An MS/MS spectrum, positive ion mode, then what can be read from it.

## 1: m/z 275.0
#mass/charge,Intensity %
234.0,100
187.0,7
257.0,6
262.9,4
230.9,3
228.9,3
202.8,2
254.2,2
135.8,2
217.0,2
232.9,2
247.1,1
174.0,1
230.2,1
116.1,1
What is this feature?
Likely inorganic or metal-containing ion. It comes off at 22.4 min. Energy setting: 35.

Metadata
Listed for the study as a whole: food metagenome, blank sample
Instrument: LTQ-FT (Thermo Fisher Scientific)
Sample metadata: organism: food metagenome; food: Yogurt
Study: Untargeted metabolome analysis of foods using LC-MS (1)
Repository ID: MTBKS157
